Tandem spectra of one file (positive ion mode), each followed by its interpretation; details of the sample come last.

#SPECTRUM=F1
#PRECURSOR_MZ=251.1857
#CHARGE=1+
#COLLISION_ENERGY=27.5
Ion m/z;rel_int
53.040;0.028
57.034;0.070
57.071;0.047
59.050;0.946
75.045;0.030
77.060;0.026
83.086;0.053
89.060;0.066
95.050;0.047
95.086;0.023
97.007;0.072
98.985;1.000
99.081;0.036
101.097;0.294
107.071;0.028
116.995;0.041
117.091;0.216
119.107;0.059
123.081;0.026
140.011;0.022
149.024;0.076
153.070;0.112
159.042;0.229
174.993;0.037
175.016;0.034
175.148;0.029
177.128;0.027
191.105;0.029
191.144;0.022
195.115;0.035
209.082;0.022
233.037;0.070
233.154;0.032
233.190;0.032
Likely formula C12H26O5 ([M+H]+, ion C12H27O5+). Likely class: Organooxygen compounds. Confidence 0.98. The spectrum may be mixed. Eluted at 704 s.
Possible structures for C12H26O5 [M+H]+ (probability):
  Tetrapropylene glycol, CC(O)COC(C)COC(C)COC(C)CO (0.31)
  1-[2-[2-(2-hydroxypropoxy)propoxy]propoxy]propan-2-ol, CC(O)COCC(C)OCC(C)OCC(C)O (0.06)
  3-[3-[3-(3-hydroxypropoxy)propoxy]propoxy]propan-1-ol, OCCCOCCCOCCCOCCCO (0.05)
  CC(O)COC(C)COCC(C)OCC(C)O (0.03)
  something else (0.55)
Assigned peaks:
  57.034: C3H5O+
  57.071: C4H9+
  59.050: C3H7O+
  83.086: C6H11+
  89.060: C4H9O2+
  95.050: C6H7O+
  101.097: C6H13O+
  117.091: C6H13O2+
  119.107: C6H15O2+

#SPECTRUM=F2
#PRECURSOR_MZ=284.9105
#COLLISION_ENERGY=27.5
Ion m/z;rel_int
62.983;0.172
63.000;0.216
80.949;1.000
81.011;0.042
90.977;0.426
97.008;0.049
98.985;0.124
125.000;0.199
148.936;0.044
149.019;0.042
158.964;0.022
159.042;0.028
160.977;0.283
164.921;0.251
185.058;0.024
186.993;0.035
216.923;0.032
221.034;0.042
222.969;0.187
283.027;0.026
Reads as inorganic or metal-containing ion. Confidence 0.80. The spectrum may be mixed. Eluted at 710 s.

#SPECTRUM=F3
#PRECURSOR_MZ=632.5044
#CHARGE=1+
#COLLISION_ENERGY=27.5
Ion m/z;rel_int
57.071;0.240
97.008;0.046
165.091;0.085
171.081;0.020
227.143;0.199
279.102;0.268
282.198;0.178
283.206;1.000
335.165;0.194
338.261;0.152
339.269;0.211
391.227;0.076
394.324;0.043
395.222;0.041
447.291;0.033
Tentative formulas, best first: C42H66NO3+ (score 0.86, explains 83%). Under C42H66NO3+: assigned ions: 391.227 C26H31O3+, 339.269 C24H35O+, 335.165 C22H23O3+, 283.206 C20H27O+, 279.102 C18H15O3+, 227.143 C16H19O+, 165.091 C10H13O2+, 57.071 C4H9+. Eluted at 719 s.

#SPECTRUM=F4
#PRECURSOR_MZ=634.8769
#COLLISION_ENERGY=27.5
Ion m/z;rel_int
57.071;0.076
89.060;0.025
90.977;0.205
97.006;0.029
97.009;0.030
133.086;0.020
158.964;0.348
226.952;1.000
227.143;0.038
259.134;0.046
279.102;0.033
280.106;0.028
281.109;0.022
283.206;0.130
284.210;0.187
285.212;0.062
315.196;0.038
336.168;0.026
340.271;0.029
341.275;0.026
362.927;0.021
Reads as inorganic or metal-containing ion. Confidence 0.80. Eluted at 720 s.

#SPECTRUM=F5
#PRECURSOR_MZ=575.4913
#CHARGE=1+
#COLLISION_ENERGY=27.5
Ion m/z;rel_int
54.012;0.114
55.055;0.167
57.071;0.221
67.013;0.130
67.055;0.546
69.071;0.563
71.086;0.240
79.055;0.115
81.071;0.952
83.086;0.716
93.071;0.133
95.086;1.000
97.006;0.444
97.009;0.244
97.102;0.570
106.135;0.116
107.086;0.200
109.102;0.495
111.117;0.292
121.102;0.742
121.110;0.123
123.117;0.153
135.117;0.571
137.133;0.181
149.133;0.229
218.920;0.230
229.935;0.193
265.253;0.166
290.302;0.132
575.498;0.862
Fragments with one fitting formula: 149.133 C11H17+, 137.133 C10H17+, 135.117 C10H15+, 123.117 C9H15+, 121.102 C9H13+, 111.117 C8H15+, 109.102 C8H13+, 107.086 C8H11+, 97.102 C7H13+, 95.086 C7H11+, 93.071 C7H9+, 83.086 C6H11+, 81.071 C6H9+, 79.055 C6H7+, 71.086 C5H11+. Eluted at 722 s.

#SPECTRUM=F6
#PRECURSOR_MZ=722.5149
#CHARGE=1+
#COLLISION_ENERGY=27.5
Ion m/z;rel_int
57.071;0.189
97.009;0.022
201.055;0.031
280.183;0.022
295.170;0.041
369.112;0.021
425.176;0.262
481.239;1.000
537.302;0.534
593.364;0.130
Tentative formulas, best first: C48H68NO4+ (score 0.64, explains 81%). Under C48H68NO4+: fragments: 593.364 C40H49O4+, 537.302 C36H41O4+, 481.239 C32H33O4+, 425.176 C28H25O4+, 295.170 C20H23O2+, 57.071 C4H9+. Eluted at 727 s.

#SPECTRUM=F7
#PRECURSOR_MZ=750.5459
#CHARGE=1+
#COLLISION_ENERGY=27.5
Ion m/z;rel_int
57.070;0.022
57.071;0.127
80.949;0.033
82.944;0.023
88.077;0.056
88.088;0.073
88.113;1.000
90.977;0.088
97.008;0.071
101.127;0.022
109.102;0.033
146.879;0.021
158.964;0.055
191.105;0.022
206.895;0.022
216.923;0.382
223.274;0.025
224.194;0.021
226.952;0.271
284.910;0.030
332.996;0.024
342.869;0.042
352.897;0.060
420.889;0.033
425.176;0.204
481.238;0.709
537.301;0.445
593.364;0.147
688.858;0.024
Fragments with one fitting formula: 88.113 C5H14N+, 88.088 C3H10N3+, 88.077 C4H10NO+. Eluted at 728 s.

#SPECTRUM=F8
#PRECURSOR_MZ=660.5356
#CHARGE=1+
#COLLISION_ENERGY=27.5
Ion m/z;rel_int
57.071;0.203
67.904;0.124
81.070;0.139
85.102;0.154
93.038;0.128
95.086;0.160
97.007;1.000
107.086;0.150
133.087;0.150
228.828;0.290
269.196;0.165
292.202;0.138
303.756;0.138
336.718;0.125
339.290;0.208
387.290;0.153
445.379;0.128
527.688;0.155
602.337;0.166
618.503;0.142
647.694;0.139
Fragments with one fitting formula: 133.087 C6H13O3+, 107.086 C8H11+, 95.086 C7H11+, 85.102 C6H13+, 81.070 C6H9+. Eluted at 730 s.

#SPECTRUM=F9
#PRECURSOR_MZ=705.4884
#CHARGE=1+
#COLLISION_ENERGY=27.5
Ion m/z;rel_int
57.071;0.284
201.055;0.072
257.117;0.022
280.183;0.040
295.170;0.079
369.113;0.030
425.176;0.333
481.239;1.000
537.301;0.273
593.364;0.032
Tentative formulas, best first: C48H65O4+ (score 0.76, explains 83%). Top candidate: [M+H]+ of C48H64O4. Under C48H65O4+: assigned ions: 537.301 C36H41O4+, 481.239 C32H33O4+, 425.176 C28H25O4+, 295.170 C20H23O2+, 201.055 C12H9O3+, 57.071 C4H9+. Eluted at 730 s.

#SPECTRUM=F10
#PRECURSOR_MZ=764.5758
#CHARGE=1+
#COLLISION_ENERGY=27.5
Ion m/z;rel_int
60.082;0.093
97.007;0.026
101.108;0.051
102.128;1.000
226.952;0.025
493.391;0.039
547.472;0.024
Fragments with one fitting formula: 102.128 C6H16N+, 101.108 C5H13N2+. Eluted at 733 s.

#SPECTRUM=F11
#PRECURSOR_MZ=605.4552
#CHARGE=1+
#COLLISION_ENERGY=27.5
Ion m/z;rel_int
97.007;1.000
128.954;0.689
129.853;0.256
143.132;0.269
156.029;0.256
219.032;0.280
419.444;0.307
The ion is C35H66KO5+. This ion alone may not settle the call. Much of the strong signal is not assigned to this ion. Eluted at 734 s.

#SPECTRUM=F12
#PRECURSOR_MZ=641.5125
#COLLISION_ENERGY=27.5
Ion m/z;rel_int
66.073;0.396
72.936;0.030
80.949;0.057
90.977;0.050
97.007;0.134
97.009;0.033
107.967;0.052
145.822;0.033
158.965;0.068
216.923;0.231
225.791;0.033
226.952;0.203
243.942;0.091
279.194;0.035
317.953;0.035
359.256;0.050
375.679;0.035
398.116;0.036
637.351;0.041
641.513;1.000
Reads as inorganic or metal-containing ion. Confidence 0.65. Eluted at 741 s.

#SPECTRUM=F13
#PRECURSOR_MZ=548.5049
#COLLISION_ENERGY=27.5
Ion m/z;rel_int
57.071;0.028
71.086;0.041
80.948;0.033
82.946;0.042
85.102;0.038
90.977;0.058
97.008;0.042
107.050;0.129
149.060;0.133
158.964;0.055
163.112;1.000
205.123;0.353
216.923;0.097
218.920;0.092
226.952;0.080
Likely Irganox 1076, CCCCCCCCCCCCCCCCCCOC(=O)CCc1cc(C(C)(C)C)c(O)c(C(C)(C)C)c1 or a close isomer (C35H62O3, [M+NH4]+). Likely class: Fatty Acyls. Confidence 0.73. Eluted at 749 s.
Possible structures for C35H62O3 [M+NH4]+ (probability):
  docosyl 3-(3-tert-butyl-4-hydroxyphenyl)propanoate, CCCCCCCCCCCCCCCCCCCCCCOC(=O)CCc1ccc(O)c(C(C)(C)C)c1 (0.30)
  Irganox 1076, CCCCCCCCCCCCCCCCCCOC(=O)CCc1cc(C(C)(C)C)c(O)c(C(C)(C)C)c1 (0.14)
  octadecyl 3-(2,5-ditert-butyl-4-hydroxyphenyl)propanoate, CCCCCCCCCCCCCCCCCCOC(=O)CCc1cc(C(C)(C)C)c(O)cc1C(C)(C)C (0.04)
  something else (0.52)
Assigned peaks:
  71.086: C5H11+
  107.050: C7H7O+
  149.060: C9H9O2+
  163.112: C11H15O+
  205.123: C13H17O2+

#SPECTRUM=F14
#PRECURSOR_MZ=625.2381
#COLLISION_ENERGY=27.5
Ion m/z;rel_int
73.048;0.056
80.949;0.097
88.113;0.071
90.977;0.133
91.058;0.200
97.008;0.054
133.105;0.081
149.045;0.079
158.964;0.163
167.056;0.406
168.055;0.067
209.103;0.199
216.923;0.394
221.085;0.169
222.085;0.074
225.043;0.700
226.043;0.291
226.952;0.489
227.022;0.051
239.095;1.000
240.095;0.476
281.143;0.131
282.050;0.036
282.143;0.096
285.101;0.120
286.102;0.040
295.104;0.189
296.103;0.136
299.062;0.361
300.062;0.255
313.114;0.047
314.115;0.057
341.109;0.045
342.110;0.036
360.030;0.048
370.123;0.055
Fragments with one fitting formula: 149.045 C5H9O5+, 88.113 C5H14N+. The spectrum may be mixed. Eluted at 750 s.

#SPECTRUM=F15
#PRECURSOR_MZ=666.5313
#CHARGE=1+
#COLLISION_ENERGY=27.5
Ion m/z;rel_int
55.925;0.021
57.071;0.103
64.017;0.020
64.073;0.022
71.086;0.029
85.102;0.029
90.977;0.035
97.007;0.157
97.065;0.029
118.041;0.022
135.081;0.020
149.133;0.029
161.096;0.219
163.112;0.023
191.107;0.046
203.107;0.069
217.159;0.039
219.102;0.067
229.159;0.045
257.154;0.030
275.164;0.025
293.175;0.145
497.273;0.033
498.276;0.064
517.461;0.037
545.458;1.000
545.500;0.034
Tentative formulas, best first: C39H72NO7+ (score 0.89, explains 69%). Under C39H72NO7+: assigned ions: 545.458 C35H61O4+, 293.175 C17H25O4+, 229.159 C16H21O+, 219.102 C13H15O3+, 203.107 C13H15O2+, 191.107 C12H15O2+, 161.096 C11H13O+, 57.071 C4H9+. Eluted at 751 s.

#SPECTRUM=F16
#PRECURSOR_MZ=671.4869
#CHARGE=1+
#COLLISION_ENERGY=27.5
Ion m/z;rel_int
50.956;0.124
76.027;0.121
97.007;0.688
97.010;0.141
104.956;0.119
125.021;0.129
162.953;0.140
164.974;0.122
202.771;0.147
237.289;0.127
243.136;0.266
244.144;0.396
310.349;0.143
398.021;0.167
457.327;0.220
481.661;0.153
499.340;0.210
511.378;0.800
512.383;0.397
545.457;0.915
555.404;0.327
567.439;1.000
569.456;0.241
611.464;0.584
Tentative composition C39H68NaO7+. Confidence 0.53. Eluted at 751 s.
Assigned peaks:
  125.021: C4H6NaO3+
  243.136: C14H20NaO2+
  244.144: C14H21NaO2+•
  499.340: C29H48NaO5+
  511.378: C31H52NaO4+
  555.404: C33H56NaO5+
  567.439: C35H60NaO4+
  569.456: C35H62NaO4+

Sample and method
Organism or sample type: Homo sapiens
Instrument: Thermo Q Exactive Orbitrap
Study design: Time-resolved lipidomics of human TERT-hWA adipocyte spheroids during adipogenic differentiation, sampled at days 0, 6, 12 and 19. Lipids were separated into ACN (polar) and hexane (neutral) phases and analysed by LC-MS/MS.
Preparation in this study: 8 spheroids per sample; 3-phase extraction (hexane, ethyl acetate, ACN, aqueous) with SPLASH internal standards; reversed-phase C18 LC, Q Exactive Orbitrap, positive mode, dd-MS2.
Sample: treatment: adipogenic differentiation cocktail; strain: TERT-hWA; extract: hexane phase; material: Adipocyte spheroids; method: hexane phase; reversed phase C18; positive mode; time: day 6
Dataset: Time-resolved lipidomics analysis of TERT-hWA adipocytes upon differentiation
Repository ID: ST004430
